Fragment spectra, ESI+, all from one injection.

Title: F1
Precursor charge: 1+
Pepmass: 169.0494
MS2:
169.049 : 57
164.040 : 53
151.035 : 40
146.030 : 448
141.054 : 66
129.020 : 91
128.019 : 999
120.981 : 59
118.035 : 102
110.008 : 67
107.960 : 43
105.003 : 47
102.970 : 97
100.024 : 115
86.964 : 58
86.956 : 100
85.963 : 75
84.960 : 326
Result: The ion is C8H9O4+. This scan alone may not settle the call. Much of the strong signal is not assigned to this ion. Elutes at 0.2 min.

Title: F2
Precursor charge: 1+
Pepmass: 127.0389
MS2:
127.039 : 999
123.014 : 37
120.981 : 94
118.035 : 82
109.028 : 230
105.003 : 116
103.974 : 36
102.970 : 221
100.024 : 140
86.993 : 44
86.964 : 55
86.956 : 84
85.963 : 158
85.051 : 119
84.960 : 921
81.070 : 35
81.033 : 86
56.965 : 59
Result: The ion is C6H7O3+. This scan alone may not settle the call. Elutes at 0.2 min.

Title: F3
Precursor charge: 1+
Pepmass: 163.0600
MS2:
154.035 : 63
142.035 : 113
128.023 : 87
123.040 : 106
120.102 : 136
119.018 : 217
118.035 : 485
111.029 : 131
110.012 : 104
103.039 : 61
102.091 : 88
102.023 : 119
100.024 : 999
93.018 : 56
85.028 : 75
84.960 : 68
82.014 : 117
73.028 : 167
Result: Tentative composition C6H11O5+. Much of the strong signal is not assigned to this ion. Elutes at 0.2 min.

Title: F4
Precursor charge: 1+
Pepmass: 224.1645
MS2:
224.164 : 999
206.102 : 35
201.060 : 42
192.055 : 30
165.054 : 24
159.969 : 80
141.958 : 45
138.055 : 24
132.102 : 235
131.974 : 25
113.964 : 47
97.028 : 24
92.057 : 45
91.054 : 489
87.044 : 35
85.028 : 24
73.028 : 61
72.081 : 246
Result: Ion C13H22NO2+, likely [M+H]+ of C13H21NO2; structure open. Class: Benzene and substituted derivatives. (p = 0.84). Elutes at 0.3 min.
Annotated peaks: 72.081: C4H10N+ | 73.028: C3H5O2+ | 85.028: C4H5O2+ | 87.044: C4H7O2+ | 91.054: C7H7+ | 97.028: C5H5O2+ | 132.102: C6H14NO2+ (C7H8 lost) | 138.055: C7H8NO2+ (C6H14 lost) | 224.164: C13H22NO2+ precursor

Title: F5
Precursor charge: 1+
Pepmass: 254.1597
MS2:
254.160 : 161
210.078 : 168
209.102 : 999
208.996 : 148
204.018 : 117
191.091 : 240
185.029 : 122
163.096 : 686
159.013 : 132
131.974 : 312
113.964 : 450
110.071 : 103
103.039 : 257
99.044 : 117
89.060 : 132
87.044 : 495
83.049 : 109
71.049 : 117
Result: Ion C10H24NO6+, likely [M+NH4]+ of C10H20O6; structure open. (p = 0.76). Elutes at 0.3 min.
Annotated peaks: 71.049: C4H7O+ | 83.049: C5H7O+ | 87.044: C4H7O2+ | 89.060: C4H9O2+ | 99.044: C5H7O2+ | 103.039: C4H7O3+ | 163.096: C7H15O4+ (C3H9NO2 lost) | 191.091: C8H15O5+ (C2H9NO lost) | 209.102: C8H17O6+ (C2H7N lost) | 254.160: C10H24NO6+ precursor

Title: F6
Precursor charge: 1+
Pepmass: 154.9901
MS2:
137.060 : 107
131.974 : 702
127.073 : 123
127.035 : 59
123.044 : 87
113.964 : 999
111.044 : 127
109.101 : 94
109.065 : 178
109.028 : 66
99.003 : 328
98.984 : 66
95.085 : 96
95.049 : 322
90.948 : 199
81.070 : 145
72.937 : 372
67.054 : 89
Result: Likely iron adduct ion: FeC4H7N2O+. (p = 0.96). Elutes at 0.4 min.

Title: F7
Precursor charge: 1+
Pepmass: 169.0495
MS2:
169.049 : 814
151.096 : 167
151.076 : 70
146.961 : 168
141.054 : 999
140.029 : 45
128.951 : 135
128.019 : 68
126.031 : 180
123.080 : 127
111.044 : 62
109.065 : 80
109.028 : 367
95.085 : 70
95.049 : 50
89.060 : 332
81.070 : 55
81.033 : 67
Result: Ion C8H9O4+, likely [M+H]+ of C8H8O4; structure open. (p = 0.84). Elutes at 0.4 min.
Candidates for C8H8O4 [M+H]+, with the chance of each: (2-hydroxy-4-methoxyphenyl) formate, COc1ccc(OC=O)c(O)c1 (5%) | 2,6-Dimethoxyquinone, COC1=CC(=O)C=C(OC)C1=O (3%) | (4-methoxy-6-oxocyclohexa-1,3-dien-1-yl) formate, COC1=CC=C(OC=O)C(=O)C1 (3%) | not listed (89%)
Annotated peaks: 81.033: C5H5O+ (C3H4O3 lost) | 81.070: C6H9+ (C2O4 lost) | 95.049: C6H7O+ (C2H2O3 lost) | 109.028: C6H5O2+ (C2H4O2 lost) | 111.044: C6H7O2+ (C2H2O2 lost) | 126.031: C6H6O3+• | 141.054: C7H9O3+ (CO lost) | 169.049: C8H9O4+ precursor

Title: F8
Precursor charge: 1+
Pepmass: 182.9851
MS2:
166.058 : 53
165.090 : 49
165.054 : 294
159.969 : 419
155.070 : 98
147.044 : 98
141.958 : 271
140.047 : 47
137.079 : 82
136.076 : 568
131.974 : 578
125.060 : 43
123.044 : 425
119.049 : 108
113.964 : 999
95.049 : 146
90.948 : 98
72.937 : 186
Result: Likely iron adduct ion: FeC5H7N2O2+. (p = 0.77). Elutes at 0.4 min.

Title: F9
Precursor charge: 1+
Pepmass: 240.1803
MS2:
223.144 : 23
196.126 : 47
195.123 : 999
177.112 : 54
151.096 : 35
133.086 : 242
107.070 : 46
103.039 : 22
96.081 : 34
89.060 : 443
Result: Likely 3,6,9,12-Tetraoxatetradecan-1-ol, CCOCCOCCOCCOCCO (C10H22O5, [M+NH4]+). Class: Organooxygen compounds. (p = 0.73). Elutes at 0.5 min.
Candidates for C10H22O5 [M+NH4]+, with the chance of each: 3,6,9,12-Tetraoxatetradecan-1-ol, CCOCCOCCOCCOCCO (73%) | not listed (27%)
Annotated peaks: 89.060: C4H9O2+ | 107.070: C4H11O3+ from *OCCOCCO | 177.112: C8H17O4+ (C2H9NO lost) | 195.123: C8H19O5+ (C2H7N lost)

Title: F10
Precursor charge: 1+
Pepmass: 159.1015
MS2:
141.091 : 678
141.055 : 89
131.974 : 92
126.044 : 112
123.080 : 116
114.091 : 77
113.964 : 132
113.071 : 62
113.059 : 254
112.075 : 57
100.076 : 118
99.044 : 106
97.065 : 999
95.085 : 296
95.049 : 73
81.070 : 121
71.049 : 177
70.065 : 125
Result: Neutral losses: H2O to 141.091, 2 H2O to 123.080, C2H6O to 113.059, CH2O2 + H2O to 95.085. Fragments with one fitting formula: 141.091 C8H13O2+, 114.091 C6H12NO+, 113.071 C5H9N2O+, 113.059 C6H9O2+, 112.075 C6H10NO+, 100.076 C5H10NO+, 99.044 C5H7O2+, 97.065 C6H9O+, 95.085 C7H11+, 81.070 C6H9+, 71.049 C4H7O+. Elutes at 0.5 min.

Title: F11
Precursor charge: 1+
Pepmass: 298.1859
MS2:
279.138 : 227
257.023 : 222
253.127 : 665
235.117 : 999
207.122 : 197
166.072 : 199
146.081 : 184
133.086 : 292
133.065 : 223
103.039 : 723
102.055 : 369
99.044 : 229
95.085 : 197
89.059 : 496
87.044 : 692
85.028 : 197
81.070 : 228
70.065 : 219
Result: The ion is C12H28NO7+. This scan alone may not settle the call. (p = 0.96). Elutes at 0.6 min.
Annotated peaks: 81.070: C6H9+ | 85.028: C4H5O2+ | 87.044: C4H7O2+ | 89.059: C4H9O2+ | 95.085: C7H11+ | 99.044: C5H7O2+ | 103.039: C4H7O3+ | 133.065: C9H9O+ | 133.086: C6H13O3+ | 207.122: C9H19O5+ (C3H9NO2 lost) | 235.117: C10H19O6+ (C2H9NO lost) | 253.127: C10H21O7+ (C2H7N lost)

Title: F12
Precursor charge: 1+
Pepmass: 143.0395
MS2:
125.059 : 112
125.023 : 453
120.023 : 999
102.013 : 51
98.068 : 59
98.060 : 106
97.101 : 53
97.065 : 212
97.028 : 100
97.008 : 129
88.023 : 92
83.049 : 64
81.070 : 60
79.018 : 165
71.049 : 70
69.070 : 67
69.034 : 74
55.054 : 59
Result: Fragments with one fitting formula: 98.060 C5H8NO+, 97.065 C6H9O+, 83.049 C5H7O+, 81.070 C6H9+, 71.049 C4H7O+, 69.070 C5H9+, 69.034 C4H5O+. Elutes at 0.6 min.

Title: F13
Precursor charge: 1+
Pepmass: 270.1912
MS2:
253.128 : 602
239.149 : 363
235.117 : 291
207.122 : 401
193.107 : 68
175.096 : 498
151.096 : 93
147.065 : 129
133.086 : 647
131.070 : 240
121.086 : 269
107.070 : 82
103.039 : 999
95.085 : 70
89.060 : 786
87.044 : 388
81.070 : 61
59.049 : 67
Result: Tentative composition C11H28NO6+. This ion alone may not settle the call. (p = 0.77). Elutes at 0.7 min.
Annotated peaks: 59.049: C3H7O+ | 81.070: C6H9+ | 87.044: C4H7O2+ | 89.060: C4H9O2+ | 95.085: C7H11+ | 103.039: C4H7O3+ | 107.070: C4H11O3+ | 121.086: C5H13O3+ | 131.070: C6H11O3+ | 133.086: C6H13O3+ | 147.065: C6H11O4+ | 151.096: C6H15O4+ | 175.096: C8H15O4+ (C3H13NO2 lost) | 193.107: C8H17O5+ (C3H11NO lost) | 207.122: C9H19O5+ (C2H9NO lost) | 239.149: C10H23O6+ (CH5N lost)

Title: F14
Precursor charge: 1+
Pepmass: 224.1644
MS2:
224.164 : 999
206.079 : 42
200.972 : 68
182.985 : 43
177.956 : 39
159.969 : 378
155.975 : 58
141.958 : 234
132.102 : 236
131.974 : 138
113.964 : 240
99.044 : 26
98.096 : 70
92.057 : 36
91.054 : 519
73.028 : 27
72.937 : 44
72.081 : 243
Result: Tentative composition C13H22NO2+. Elutes at 0.7 min.

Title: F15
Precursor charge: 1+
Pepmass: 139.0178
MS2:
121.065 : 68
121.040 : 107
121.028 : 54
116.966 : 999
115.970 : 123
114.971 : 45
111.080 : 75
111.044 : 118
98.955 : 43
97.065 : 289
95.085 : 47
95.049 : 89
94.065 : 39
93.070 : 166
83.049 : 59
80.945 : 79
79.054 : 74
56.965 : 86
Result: No confident match or formula. Elutes at 0.7 min.

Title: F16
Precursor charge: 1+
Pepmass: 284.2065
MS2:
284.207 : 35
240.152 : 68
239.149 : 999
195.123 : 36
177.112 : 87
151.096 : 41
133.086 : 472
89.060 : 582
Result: Tentatively 3,6,9,12,15-Pentaoxaheptadecan-1-ol, CCOCCOCCOCCOCCOCCO (C12H26O6, [M+NH4]+). Class: Organooxygen compounds. (p = 0.55). Elutes at 0.7 min.
Candidates for C12H26O6 [M+NH4]+, with the chance of each: 3,6,9,12,15-Pentaoxaheptadecan-1-ol, CCOCCOCCOCCOCCOCCO (55%) | not listed (45%)
Annotated peaks: 89.060: C4H9O2+ | 133.086: C6H13O3+ | 151.096: C6H15O4+ | 239.149: C10H23O6+ (C2H7N lost) | 284.207: C12H30NO6+ precursor

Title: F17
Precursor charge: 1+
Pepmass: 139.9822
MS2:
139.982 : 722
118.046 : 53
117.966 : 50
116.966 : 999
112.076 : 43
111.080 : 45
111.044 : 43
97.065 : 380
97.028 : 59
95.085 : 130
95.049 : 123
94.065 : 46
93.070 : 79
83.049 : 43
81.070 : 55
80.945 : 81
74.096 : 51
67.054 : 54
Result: Unknown. Elutes at 0.7 min.

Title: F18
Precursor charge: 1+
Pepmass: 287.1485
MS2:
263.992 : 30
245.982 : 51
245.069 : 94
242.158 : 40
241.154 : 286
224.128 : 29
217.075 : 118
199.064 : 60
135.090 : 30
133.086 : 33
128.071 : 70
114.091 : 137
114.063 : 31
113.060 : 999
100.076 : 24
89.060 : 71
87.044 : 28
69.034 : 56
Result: Tentatively C=C(C)C(=O)OCCOCCOCCOC(=O)C(=C)C (C14H22O6, [M+H]+). (p = 0.51). Elutes at 0.8 min.
Candidates for C14H22O6 [M+H]+, with the chance of each: C=C(C)C(=O)OCCOCCOCCOC(=O)C(=C)C (51%) | CC=CC(=O)OCCOCCOCCOC(=O)C=CC (3%) | not listed (46%)
Annotated peaks: 69.034: C4H5O+ | 89.060: C4H9O2+ | 113.060: C6H9O2+

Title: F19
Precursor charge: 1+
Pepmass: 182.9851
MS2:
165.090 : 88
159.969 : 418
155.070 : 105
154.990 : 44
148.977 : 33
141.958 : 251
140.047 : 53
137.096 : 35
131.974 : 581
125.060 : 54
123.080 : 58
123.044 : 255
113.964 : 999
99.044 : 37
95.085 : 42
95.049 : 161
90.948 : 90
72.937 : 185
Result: Likely iron adduct ion: FeC5H7N2O2+. (p = 0.88). Elutes at 0.8 min.

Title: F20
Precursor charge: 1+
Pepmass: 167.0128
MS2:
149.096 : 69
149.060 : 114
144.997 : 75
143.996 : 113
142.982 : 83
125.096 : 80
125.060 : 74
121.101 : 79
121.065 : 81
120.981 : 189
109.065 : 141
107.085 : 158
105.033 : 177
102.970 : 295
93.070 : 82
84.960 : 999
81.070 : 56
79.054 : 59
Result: Reads as inorganic or metal-containing ion. This scan alone may not settle the call. (p = 0.78). Elutes at 0.8 min.

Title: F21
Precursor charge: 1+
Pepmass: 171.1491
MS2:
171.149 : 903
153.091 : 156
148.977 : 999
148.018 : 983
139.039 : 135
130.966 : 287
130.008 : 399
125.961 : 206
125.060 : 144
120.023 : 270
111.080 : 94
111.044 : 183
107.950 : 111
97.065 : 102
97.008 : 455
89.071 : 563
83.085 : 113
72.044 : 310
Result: The ion is C9H19N2O+. This scan alone may not settle the call. Much of the strong signal is not assigned to this ion. Elutes at 0.8 min.

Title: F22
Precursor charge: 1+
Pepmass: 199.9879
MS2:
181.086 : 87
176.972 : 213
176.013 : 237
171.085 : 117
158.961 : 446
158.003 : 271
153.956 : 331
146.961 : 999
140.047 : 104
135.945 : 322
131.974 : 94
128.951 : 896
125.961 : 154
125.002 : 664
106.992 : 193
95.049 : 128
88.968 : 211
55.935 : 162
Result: Likely iron adduct ion: FeC5H8N2O3+. (p = 0.95). Elutes at 0.8 min.

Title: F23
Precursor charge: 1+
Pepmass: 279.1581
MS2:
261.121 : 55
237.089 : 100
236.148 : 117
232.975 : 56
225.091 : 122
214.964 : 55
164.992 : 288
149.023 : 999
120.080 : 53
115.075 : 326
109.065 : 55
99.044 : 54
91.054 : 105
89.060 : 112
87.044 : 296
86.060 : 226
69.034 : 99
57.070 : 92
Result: Tentative composition C16H23O4+. Class: Benzene and substituted derivatives. (p = 0.73). Elutes at 0.8 min.
Candidates for C16H22O4 [M+H]+, with the chance of each: Dibutyl phthalate, CCCCOC(=O)c1ccccc1C(=O)OCCCC (10%) | not listed (90%)
Annotated peaks: 57.070: C4H9+ | 69.034: C4H5O+ | 87.044: C4H7O2+ | 91.054: C7H7+ | 99.044: C5H7O2+ | 109.065: C7H9O+ | 115.075: C6H11O2+ | 149.023: C8H5O3+

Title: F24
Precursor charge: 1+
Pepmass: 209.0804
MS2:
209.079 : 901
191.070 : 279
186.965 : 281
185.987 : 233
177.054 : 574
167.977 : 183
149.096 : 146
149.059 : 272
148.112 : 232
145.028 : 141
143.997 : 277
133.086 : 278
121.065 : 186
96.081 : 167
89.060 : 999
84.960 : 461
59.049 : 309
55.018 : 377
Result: Ion C11H13O4+, likely [M+H]+ of C11H12O4; structure open. (p = 0.74). Elutes at 0.8 min.
Annotated peaks: 55.018: C3H3O+ | 59.049: C3H7O+ | 89.060: C4H9O2+ | 121.065: C8H9O+ (C3H4O3 lost) | 145.028: C9H5O2+ (C2H8O2 lost) | 149.059: C9H9O2+ (C2H4O2 lost) | 177.054: C10H9O3+ (CH4O lost) | 191.070: C11H11O3+ (H2O lost) | 209.079: C11H13O4+ precursor

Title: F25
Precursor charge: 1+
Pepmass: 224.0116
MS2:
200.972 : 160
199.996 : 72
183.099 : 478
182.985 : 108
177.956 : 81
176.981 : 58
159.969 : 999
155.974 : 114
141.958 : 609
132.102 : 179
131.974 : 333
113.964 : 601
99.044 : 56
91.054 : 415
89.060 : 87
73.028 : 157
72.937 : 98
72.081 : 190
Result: Likely iron adduct ion: FeC7H10N3O2+. (p = 0.86). Elutes at 0.9 min.

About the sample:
Source given for the study: built environment
Mass spectrometer: Q Exactive
Preparation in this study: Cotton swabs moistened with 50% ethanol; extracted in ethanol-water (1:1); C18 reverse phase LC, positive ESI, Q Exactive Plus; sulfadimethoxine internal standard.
Sample: method: C18 positive ESI Q Exactive Plus; extract: 50% ethanol; surface location: floor_lab; material: cloth surface swab; setting: research building
Project: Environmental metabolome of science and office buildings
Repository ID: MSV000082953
